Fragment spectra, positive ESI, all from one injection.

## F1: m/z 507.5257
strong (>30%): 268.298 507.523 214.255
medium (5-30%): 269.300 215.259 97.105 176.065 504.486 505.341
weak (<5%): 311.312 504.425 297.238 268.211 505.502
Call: Composition C33H67N2O+; not identified further. A better scan would help confirm this. Retention 607 s.

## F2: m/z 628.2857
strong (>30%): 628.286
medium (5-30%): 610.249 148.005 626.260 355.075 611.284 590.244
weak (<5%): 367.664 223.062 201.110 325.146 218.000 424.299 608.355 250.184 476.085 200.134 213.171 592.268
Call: Best ion formula, uncertain: C29H51KNO9S+. This ion alone may not settle the call. Estimated probability 0.68. Retention 222 s.
Fragment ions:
628.286 = C29H51KNO9S+ (precursor)
592.268 = C29H47KNO7S+ (loss of 2 H2O)
250.184 = C12H28NO2S+
201.110 = C10H17O4+
148.005 = C4H6NO3S+

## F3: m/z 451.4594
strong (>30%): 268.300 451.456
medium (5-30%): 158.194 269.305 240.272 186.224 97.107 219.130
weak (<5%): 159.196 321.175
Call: Tentative formulas, best first: C29H59N2O+ (score 0.14, explains 39%). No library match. Retention 551 s.

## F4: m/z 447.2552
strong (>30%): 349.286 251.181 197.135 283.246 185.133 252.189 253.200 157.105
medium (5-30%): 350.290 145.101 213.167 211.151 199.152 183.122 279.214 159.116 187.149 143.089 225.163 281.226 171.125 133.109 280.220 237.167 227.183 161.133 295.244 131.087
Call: By mass alone: 161.133 C12H17+, 145.101 C11H13+. Tentative formulas, best first: C26H39O4S+ (score 0.15, explains 91%). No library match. Retention 255 s.

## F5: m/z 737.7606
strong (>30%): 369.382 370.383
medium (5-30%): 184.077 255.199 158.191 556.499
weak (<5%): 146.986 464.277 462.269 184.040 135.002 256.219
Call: Best ion formula, uncertain: C46H97N4O2+. A better scan would help confirm this. Estimated probability 0.76. Retention 494 s.
Fragment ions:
369.382 = C23H49N2O+
158.191 = C10H24N+

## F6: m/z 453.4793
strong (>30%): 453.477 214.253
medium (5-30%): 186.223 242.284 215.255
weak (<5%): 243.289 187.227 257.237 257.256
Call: Likely 1-dodecyl-3-hexadecylurea, CCCCCCCCCCCCCCCCNC(=O)NCCCCCCCCCCCC or a close isomer (C29H60N2O, [M+H]+). Class: Organic carbonic acids and derivatives. Estimated probability 0.74. Retention 570 s.
Fragment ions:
453.477 = C29H61N2O+ (precursor)
257.256 = C15H33N2O+
242.284 = C16H36N+
214.253 = C14H32N+
186.223 = C12H28N+
Structure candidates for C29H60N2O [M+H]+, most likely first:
1-dodecyl-3-hexadecylurea, CCCCCCCCCCCCCCCCNC(=O)NCCCCCCCCCCCC: 0.74
none of these: 0.26

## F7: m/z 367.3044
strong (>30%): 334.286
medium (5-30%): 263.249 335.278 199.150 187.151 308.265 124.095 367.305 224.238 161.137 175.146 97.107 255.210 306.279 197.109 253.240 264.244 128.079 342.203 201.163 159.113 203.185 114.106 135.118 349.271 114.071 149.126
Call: Losses from the precursor: CH4O to 335.278. By mass alone: 135.118 C10H15+. No confident formula. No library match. Retention 351 s.

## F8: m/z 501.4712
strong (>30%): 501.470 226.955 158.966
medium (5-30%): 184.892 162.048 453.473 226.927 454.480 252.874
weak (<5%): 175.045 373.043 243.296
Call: Best ion formula, uncertain: C31H62N2NaO+. This ion alone may not settle the call. Retention 573 s.

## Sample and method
Source given for the study: animalia
MS platform: maXis
Preparation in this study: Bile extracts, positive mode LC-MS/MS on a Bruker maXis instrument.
Method: positive mode LC-MS/MS, maXis
Material: bile
Study: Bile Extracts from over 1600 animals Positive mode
